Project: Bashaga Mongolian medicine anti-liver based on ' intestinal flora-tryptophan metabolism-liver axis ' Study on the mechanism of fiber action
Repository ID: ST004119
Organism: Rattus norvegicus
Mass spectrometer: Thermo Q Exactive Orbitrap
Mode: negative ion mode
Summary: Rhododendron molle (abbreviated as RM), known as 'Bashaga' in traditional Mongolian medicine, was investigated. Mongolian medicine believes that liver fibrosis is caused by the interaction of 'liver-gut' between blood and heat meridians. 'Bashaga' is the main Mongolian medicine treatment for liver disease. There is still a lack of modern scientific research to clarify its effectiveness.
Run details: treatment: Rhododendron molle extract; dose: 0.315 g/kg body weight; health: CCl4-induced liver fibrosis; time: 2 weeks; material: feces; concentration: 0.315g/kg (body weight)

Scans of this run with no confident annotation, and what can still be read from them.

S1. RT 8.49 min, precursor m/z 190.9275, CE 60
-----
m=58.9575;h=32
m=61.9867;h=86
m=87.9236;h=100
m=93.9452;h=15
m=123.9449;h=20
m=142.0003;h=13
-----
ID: Reads as inorganic or metal-containing ion. Confidence 0.80.

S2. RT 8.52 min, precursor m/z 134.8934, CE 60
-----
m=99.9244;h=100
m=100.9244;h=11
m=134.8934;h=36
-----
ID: Reads as inorganic or metal-containing ion. A better scan would help confirm this. Confidence 0.78.

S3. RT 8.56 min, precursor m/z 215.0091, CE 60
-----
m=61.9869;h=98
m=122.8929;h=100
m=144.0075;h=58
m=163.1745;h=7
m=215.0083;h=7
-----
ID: Reads as inorganic or metal-containing ion. Confidence 0.80.

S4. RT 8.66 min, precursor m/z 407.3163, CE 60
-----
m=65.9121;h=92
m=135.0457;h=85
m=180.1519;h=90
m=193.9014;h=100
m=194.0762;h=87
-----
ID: Best ion formula, uncertain: C25H43O4-. Much of the strong signal is not assigned to this ion.

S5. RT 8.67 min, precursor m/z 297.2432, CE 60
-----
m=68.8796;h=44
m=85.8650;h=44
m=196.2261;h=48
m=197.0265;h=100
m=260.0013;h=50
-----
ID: Composition C18H33O3-; not identified further. Much of the strong signal is not assigned to this ion.

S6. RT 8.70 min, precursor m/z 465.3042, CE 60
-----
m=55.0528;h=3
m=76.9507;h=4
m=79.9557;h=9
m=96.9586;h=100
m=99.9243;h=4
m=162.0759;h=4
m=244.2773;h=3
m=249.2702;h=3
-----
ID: Best ion formula, uncertain: C27H45O4S-. Much of the strong signal is not assigned to this ion.

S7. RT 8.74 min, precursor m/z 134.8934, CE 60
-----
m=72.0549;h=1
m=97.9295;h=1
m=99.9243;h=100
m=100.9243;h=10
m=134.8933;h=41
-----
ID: Reads as inorganic or metal-containing ion. A better scan would help confirm this. Confidence 0.78.

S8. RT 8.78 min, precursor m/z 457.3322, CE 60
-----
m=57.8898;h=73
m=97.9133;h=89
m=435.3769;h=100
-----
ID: Best ion formula, uncertain: C29H45O4-. Much of the strong signal is not assigned to this ion.

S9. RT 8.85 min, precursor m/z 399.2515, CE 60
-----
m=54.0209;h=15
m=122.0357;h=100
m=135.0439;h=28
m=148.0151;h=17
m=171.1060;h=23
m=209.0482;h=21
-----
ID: Best ion formula, uncertain: C23H36NaO4-. Another ion of the same compound would help confirm this. Confidence 0.78.
Peak formulas, by exact mass: 135.0439 = C6H8NaO2-; 148.0151 = C6H5NaO3-•

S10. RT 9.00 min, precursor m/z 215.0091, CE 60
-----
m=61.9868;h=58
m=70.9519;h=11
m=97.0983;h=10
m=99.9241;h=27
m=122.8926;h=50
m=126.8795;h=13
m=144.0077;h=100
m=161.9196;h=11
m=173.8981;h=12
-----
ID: Reads as inorganic or metal-containing ion. Confidence 0.80.

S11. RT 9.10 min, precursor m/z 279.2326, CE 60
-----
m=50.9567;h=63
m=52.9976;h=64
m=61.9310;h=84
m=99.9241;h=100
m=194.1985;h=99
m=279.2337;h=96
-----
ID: Best ion formula, uncertain: C18H31O2-. Much of the strong signal is not assigned to this ion.

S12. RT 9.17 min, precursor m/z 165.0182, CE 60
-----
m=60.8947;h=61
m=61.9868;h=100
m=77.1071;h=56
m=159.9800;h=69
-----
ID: Reads as inorganic or metal-containing ion. Confidence 0.65.

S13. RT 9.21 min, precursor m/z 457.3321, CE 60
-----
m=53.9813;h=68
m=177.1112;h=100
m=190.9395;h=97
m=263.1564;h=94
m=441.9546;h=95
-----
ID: Best ion formula, uncertain: C29H45O4-. Much of the strong signal is not assigned to this ion.

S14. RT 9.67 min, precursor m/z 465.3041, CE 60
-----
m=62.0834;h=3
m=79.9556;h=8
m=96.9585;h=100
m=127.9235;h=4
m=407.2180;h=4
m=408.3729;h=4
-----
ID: Tentatively cholesterol sulfate, CC(C)CCCC(C)C1CCC2C3CC=C4CC(OS(=O)(=O)O)CCC4(C)C3CCC12C (C27H46O4S, [M-H]-). Much of the strong signal is not assigned to this ion.

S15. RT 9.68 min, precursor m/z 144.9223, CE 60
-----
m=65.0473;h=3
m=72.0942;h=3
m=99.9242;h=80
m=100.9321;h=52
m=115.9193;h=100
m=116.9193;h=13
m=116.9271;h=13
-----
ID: Reads as inorganic or metal-containing ion. Confidence 0.80.

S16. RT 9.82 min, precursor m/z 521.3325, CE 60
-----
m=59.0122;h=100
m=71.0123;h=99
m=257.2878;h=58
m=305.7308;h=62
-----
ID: Best ion formula, uncertain: C26H49O10-. A better scan would help confirm this. Much of the strong signal is not assigned to this ion.

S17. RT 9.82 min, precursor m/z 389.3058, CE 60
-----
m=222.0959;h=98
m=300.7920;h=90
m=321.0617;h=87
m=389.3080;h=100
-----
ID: Best ion formula, uncertain: C25H41O3-. Much of the strong signal is not assigned to this ion.

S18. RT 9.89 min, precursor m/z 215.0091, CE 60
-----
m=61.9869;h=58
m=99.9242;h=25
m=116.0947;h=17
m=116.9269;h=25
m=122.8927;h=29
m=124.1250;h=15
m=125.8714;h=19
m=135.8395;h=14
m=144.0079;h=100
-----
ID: Reads as inorganic or metal-containing ion. Confidence 0.80.

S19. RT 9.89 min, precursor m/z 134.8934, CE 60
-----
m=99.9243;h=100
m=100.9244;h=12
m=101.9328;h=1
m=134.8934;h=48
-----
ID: Reads as inorganic or metal-containing ion. A better scan would help confirm this. Confidence 0.78.

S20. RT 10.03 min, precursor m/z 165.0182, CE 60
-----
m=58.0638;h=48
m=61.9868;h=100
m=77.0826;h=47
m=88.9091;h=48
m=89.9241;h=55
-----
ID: Reads as inorganic or metal-containing ion. Confidence 0.65.

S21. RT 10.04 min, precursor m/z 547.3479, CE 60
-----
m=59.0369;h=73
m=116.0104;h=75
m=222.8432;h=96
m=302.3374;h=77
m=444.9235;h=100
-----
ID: Best ion formula, uncertain: C28H51O10-. A better scan would help confirm this. Much of the strong signal is not assigned to this ion.

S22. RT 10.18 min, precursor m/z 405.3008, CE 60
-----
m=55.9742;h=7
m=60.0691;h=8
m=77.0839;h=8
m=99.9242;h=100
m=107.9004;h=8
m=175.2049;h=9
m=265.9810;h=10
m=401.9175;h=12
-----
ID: Best ion formula, uncertain: C25H41O4-. Much of the strong signal is not assigned to this ion.

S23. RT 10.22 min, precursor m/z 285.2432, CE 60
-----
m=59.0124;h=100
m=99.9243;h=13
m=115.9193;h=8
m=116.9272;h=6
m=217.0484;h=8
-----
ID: Best ion formula, uncertain: C17H33O3-. A better scan would help confirm this.

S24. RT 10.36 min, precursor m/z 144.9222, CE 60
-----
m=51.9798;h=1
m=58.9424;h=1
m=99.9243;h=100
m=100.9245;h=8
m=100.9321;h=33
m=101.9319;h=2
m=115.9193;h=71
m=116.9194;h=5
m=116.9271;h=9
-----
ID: Reads as inorganic or metal-containing ion. Confidence 0.80.

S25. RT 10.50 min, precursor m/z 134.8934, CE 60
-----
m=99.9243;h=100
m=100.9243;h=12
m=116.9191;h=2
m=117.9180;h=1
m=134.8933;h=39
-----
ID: Reads as inorganic or metal-containing ion. Confidence 0.80.

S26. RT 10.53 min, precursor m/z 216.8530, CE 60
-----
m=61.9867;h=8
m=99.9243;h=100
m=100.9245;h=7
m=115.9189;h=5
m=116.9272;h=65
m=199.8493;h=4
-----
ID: Reads as inorganic or metal-containing ion. Confidence 0.80.

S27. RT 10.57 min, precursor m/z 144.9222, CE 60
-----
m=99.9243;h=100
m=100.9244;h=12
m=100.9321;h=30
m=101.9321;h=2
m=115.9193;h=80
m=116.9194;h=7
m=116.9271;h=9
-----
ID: Reads as inorganic or metal-containing ion. Confidence 0.80.

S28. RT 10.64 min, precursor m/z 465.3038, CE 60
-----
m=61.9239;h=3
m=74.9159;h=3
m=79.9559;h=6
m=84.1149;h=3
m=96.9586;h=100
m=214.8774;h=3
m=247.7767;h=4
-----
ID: Composition C27H45O4S-; not identified further. Much of the strong signal is not assigned to this ion.

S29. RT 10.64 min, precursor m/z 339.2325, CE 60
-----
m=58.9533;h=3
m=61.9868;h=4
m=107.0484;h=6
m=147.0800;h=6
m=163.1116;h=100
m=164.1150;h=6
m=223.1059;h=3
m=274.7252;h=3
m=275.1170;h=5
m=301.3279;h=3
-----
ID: Tentatively 2,2`-Methylenebis(6-tert-butyl-p-cresol), Cc1cc(Cc2cc(C)cc(C(C)(C)C)c2O)c(O)c(C(C)(C)C)c1 (C23H32O2, [M-H]-).

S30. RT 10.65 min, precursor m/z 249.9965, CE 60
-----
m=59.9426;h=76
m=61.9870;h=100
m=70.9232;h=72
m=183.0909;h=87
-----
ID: Reads as inorganic or metal-containing ion. Confidence 0.65.
